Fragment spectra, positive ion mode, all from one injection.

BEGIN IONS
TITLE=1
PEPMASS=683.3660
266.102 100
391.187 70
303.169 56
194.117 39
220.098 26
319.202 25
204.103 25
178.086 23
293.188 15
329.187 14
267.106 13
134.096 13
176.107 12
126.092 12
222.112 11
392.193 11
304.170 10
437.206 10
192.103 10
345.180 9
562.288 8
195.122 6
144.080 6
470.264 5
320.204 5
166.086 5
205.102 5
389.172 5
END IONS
Low-mass fragments fit 144.080 C10H10N+, 134.096 C9H12N+, 126.092 C7H12NO+. Retention 175 s.

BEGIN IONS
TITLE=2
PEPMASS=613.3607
180.102 100 C10H14NO2+
305.186 23 C17H25N2O3+
181.106 12
303.171 4 C17H23N2O3+
306.188 4
126.091 4
138.091 3
120.081 3
121.088 3
611.355 2
304.175 2
468.248 2
END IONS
Ion formula probably C33H49N4O7+. Likely class: Tetrapyrroles and derivatives. Retention 176 s.

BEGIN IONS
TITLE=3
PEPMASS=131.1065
131.106 100 precursor
89.059 91
83.048 21
83.088 11
101.061 8
128.053 6
113.097 5 C7H13O+ (loss of H2O)
116.060 5
90.063 5
129.088 4
75.043 4
89.108 4
97.064 4
END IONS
Ion formula probably C7H15O2+. The call may need more than this one scan. Retention 183 s.
Structure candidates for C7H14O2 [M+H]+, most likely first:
pentyl acetate, CCCCCOC(C)=O 0.17
Methyl hexanoate, CCCCCC(=O)OC 0.09
Heptanoate, CCCCCCC(=O)O 0.06
other 0.68

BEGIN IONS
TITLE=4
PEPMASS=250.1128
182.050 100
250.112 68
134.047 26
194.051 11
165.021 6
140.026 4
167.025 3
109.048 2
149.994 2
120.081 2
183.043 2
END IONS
Precursor loses C5H8 to 182.050. Retention 184 s.

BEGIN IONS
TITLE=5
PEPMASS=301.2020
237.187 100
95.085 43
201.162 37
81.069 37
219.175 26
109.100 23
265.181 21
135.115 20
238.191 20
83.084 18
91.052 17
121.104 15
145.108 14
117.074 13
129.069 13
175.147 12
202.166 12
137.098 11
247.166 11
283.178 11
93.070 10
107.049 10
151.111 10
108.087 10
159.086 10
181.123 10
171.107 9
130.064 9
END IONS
Ion formula probably C16H29O5+. Retention 186 s.

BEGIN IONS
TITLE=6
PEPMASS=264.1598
120.080 100 C8H10N+
166.085 62 C9H12NO2+ (loss of C6H10O)
79.055 11 C6H7+
167.090 9
231.114 9
249.129 8
157.100 7 C12H13+
143.114 7
99.079 6
121.083 6
149.063 6
255.180 6
116.037 6
81.067 5
111.119 5
139.081 5
224.172 5
221.210 5
131.043 4
201.156 4
207.061 4
137.031 4
95.085 4 C7H11+
243.060 4
93.070 4
199.006 4
246.184 4
86.095 4
END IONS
[M+H]+ of C15H21NO3; a weak lead is Phe-C6:0, CCCCCC(=O)NC(Cc1ccccc1)C(=O)O or something close to it. Likely class: Carboxylic acids and derivatives. Retention 186 s.
Structure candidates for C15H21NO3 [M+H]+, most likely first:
Phe-C6:0, CCCCCC(=O)NC(Cc1ccccc1)C(=O)O 0.44
2-(4-methylpentanoylamino)-3-phenylpropanoic acid, CC(C)CCC(=O)NC(Cc1ccccc1)C(=O)O 0.17
other 0.39

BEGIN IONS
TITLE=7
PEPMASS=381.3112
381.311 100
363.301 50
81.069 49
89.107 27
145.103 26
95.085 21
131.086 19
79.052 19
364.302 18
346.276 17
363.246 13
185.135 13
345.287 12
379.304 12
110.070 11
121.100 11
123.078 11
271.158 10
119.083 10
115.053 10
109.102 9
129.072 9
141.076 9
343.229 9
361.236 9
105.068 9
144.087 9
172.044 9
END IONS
Ion formula probably C22H41N2O3+. Retention 191 s.

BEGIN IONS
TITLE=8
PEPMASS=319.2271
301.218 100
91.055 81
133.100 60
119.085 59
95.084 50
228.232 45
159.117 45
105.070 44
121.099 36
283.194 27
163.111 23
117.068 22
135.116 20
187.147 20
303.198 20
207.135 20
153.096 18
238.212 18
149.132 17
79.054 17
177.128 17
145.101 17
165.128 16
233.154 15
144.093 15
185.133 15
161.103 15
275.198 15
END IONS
Composition C20H31O3+; not identified further. Retention 193 s.

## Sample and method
Source: Homo sapiens
Acquired on: maXis
Extract: 90% ethanol-water
Material: feces (swab extract)
Dataset: AMG Veg 500 09222016
Accession: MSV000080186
